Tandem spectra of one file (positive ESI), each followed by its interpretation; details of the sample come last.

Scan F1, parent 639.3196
large (above 10% of base peak): 120.079	187.143 [C9H19N2O2+]	218.100	236.111	263.137	264.142	265.153	295.165 [C15H23N2O4+]	313.171	323.159 [C16H23N2O5+]	331.184 [C10H27N4O8+]	341.169	349.196	377.192 [C16H29N2O8+].
-> Ion C30H47N4O11+, likely [M+H]+ of C30H46N4O11; structure open. Class: Carboxylic acids and derivatives. RT 3.6 min.
Possible structures for C30H46N4O11 [M+H]+ (probability): CC(C)CC(NC(=O)C(NCC(=O)C(O)C(O)C(O)CO)C(C)O)C(=O)NC(Cc1ccccc1)C(=O)N1CCCC1C(=O)O (in silico) 0.09; CCC(C)C(NC(=O)C(NCC(=O)C(O)C(O)C(O)CO)C(C)O)C(=O)NC(Cc1ccccc1)C(=O)N1CCCC1C(=O)O (in silico) 0.09; none of these 0.82

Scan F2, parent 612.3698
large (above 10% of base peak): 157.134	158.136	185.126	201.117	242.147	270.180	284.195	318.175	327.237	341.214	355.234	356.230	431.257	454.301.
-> No annotation. RT 4.0 min.

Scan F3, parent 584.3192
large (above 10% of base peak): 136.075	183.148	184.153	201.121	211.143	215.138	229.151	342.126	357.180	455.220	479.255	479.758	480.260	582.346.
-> Unassigned. RT 3.6 min.

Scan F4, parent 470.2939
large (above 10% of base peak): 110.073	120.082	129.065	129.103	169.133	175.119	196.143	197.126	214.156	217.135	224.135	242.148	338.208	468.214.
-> No confident match or formula. RT 3.9 min.

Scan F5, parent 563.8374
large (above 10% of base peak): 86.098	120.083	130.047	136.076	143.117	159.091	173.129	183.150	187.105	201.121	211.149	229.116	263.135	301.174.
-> Low-mass fragments fit 173.129 C8H17N2O2+, 136.076 C8H10NO+. Possible markers: 136.076 (tyrosine immonium). RT 3.8 min.

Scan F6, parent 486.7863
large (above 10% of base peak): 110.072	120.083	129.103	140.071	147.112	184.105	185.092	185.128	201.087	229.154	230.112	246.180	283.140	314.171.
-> Low-mass fragments fit 147.112 C6H15N2O2+, 140.071 C7H10NO2+, 129.103 C6H13N2O+. RT 3.6 min.

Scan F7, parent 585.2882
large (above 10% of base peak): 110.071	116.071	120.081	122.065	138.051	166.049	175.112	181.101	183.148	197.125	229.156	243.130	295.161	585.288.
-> Low-mass fragments fit 120.081 C8H10N+, 116.071 C5H10NO2+, 110.071 C5H8N3+. Possible markers: 120.081 (phenylalanine immonium), 110.071 (histidine immonium). RT 3.9 min.

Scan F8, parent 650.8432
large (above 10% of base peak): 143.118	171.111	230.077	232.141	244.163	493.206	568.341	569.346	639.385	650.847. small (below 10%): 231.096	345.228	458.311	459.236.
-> Low-mass fragments fit 143.118 C7H15N2O+. RT 3.6 min.

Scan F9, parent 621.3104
large (above 10% of base peak): 120.081 [C8H10N+]	185.165 [C10H21N2O+]	199.180 [C11H23N2O+]	213.160 [C11H21N2O2+]	218.101	263.138	264.137	331.184 [C10H27N4O8+]	332.188	341.216 [C15H33O8+]	359.182 [C16H27N2O7+]	360.182	506.249 [C25H36N3O8+]	507.248.
-> Ion C30H45N4O10+, likely [M+H]+ of C30H44N4O10; structure open. A better scan would help confirm this. RT 3.9 min.

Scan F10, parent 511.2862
large (above 10% of base peak): 86.098	120.082 [C8H10N+]	127.087 [C6H11N2O+]	129.103	147.113 [C6H15N2O2+]	171.148 [C9H19N2O+]	199.144 [C10H19N2O2+]	213.085 [C7H14N2NaO4+]	233.166 [C14H21N2O+]	267.116	270.106 [C9H17N3NaO5+]	359.196	416.215 [C20H31N3NaO5+]	417.211 [C19H30N4NaO5+].
-> Ion C26H40N4NaO5+, likely [M+Na]+ of C26H40N4O5; structure open. Class: Polypeptides. This ion alone may not settle the call. RT 4.0 min.

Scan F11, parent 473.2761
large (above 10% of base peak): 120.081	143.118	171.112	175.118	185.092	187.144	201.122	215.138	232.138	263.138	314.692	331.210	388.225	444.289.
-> Low-mass fragments fit 143.118 C7H15N2O+, 120.081 C8H10N+. Possible markers: 120.081 (phenylalanine immonium). RT 3.7 min.

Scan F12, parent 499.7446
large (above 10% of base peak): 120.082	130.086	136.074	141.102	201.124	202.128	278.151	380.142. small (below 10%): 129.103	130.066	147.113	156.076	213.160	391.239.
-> Low-mass fragments fit 156.076 C6H10N3O2+, 147.113 C6H15N2O2+, 129.103 C6H13N2O+. RT 3.9 min.

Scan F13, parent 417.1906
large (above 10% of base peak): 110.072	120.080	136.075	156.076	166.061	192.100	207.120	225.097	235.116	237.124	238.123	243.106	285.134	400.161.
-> Tentative formulas, best first: C21H29N4O3S+, score 0.19. Low-mass fragments fit 156.076 C6H10N3O2+, 120.080 C8H10N+. Possible markers: 120.080 (phenylalanine immonium). RT 3.6 min.

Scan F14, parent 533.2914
large (above 10% of base peak): 112.076 [C6H10NO+]	120.082	129.102 [C6H13N2O+]	130.087 [C6H12NO2+]	136.079	166.085 [C7H10N4O+•]	171.113 [C8H15N2O2+]	197.126	201.126 [C12H15N3+•]	215.137	225.160 [C12H21N2O2+]	243.133 [C11H19N2O4+]	253.154 [C13H21N2O3+]	263.137.
-> Ion C27H41N4O7+, likely [M+H]+ of C27H40N4O7; structure open. A better scan would help confirm this. RT 3.6 min.

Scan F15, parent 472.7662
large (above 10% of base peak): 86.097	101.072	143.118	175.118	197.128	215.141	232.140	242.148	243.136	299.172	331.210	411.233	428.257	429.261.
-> Low-mass fragments fit 143.118 C7H15N2O+, 101.072 C4H9N2O+, 86.097 C5H12N+. Possible markers: 86.097 (leucine or isoleucine immonium). RT 3.6 min.

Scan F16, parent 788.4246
large (above 10% of base peak): 197.128	215.136	242.150 [C11H20N3O3+]	259.176 [C11H23N4O3+]	272.159	273.164	299.170 [C12H27O8+]	370.208	419.229	420.235	472.254	489.279	517.272	788.433 [C37H58N9O10+ (precursor)].
-> Best ion formula, uncertain: C37H58N9O10+. RT 3.9 min.

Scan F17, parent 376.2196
large (above 10% of base peak): 86.092	103.055 [C8H7+]	110.073	120.081 [C8H10N+]	135.117 [C10H15+]	159.089	172.115	217.132	219.151	263.139 [C14H19N2O3+]. small (below 10%): 132.083	145.066	209.134	284.120.
-> Ion C20H30N3O4+, likely [M+H]+ of C20H29N3O4; structure open. RT 3.7 min.
Possible structures for C20H29N3O4 [M+H]+ (probability): Phe-Pro-Ile, CCC(C)C(NC(=O)C1CCCN1C(=O)C(N)Cc1ccccc1)C(=O)O 0.16; Leu-Phe-Pro, CC(C)CC(N)C(=O)NC(Cc1ccccc1)C(=O)N1CCCC1C(=O)O 0.12; Ile-Phe-Pro, CCC(C)C(N)C(=O)NC(Cc1ccccc1)C(=O)N1CCCC1C(=O)O 0.05; none of these 0.67

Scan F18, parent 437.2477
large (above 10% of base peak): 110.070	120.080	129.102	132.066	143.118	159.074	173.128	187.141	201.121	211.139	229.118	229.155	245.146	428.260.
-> Low-mass fragments fit 143.118 C7H15N2O+, 132.066 C5H10NO3+. RT 3.5 min.

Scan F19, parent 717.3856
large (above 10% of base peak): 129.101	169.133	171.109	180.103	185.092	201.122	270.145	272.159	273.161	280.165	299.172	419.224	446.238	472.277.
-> Unassigned. RT 3.9 min.

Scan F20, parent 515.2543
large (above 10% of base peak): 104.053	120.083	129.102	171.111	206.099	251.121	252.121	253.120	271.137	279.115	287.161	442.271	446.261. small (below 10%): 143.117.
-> Not annotated. RT 3.6 min.

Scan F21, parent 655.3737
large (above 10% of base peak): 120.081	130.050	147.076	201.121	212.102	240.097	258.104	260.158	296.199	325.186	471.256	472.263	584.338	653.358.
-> Low-mass fragments fit 147.076 C5H11N2O3+, 130.050 C5H8NO3+, 120.081 C8H10N+. Possible markers: 120.081 (phenylalanine immonium). RT 3.8 min.

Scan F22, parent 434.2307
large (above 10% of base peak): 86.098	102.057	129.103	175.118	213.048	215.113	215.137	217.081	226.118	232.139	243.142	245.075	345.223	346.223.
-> Low-mass fragments fit 129.103 C6H13N2O+. RT 3.6 min.

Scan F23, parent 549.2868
large (above 10% of base peak): 100.077 [C5H10NO+]	116.071 [C5H10NO2+]	120.081 [C8H10N+]	146.081 [C6H12NO3+]	259.163	263.137	287.160 [C13H23N2O5+]. small (below 10%): 86.099	110.071 [C5H8N3+]	129.101	136.076 [C8H10NO+]	213.160 [C11H21N2O2+]	239.173	260.162.
-> Best ion formula, uncertain: C27H41N4O8+. RT 3.7 min.

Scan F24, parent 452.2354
large (above 10% of base peak): 100.076 [C5H10NO+]	120.081 [C8H10N+]	146.081 [C6H12NO3+]	213.159	259.163. small (below 10%): 86.098	101.079	110.061 [C6H8NO+]	116.072	129.104	156.070	175.086 [C10H11N2O+]	175.119	201.124 [C9H17N2O3+].
-> Best ion formula, uncertain: C22H34N3O7+. A better scan would help confirm this. RT 3.6 min.

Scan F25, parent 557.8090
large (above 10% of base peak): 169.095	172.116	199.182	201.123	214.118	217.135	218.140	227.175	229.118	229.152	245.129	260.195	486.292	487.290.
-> Unknown. RT 3.7 min.

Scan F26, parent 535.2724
large (above 10% of base peak): 86.098	116.071 [C5H10NO2+]	120.081 [C8H10N+]	132.065 [C5H10NO3+]	245.148	246.151	263.138 [C14H19N2O3+]	273.143. small (below 10%): 129.103 [C6H13N2O+]	136.076 [C8H10NO+]	159.074	201.121	227.139 [C11H19N2O3+]	264.142.
-> Best ion formula, uncertain: C26H39N4O8+. RT 3.7 min.

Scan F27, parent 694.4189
large (above 10% of base peak): 110.072 [C5H8N3+]	136.075 [C6H8N4+•]	215.138	223.153 [C10H23O5+]	224.157	242.149	251.148 [C11H23O6+]	361.196	362.203	379.207	426.267 [C15H36N7O7+]	492.289 [C18H38N9O7+]	563.331	694.427 [C32H56N9O8+ (precursor)].
-> Ion C32H56N9O8+, likely [M+H]+ of C32H55N9O8; structure open. RT 3.7 min.

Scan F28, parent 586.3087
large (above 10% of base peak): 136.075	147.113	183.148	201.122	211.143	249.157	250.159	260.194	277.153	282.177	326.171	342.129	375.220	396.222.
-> Not annotated. RT 3.6 min.

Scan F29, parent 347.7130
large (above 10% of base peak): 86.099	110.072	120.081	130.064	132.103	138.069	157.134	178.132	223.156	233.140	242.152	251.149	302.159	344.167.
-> Low-mass fragments fit 120.081 C8H10N+. RT 3.7 min.

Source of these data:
Species: Mus musculus
MS platform: maXis 4G
Study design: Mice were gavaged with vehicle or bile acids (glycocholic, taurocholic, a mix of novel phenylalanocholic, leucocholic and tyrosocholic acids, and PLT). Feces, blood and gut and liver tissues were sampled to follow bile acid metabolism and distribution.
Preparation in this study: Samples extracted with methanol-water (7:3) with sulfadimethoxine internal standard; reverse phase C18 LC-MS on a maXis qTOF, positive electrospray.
Run details: treatment: vehicle; extract: methanol-water (7:3); material: caecum
Data set: Bile acids gavage experiment
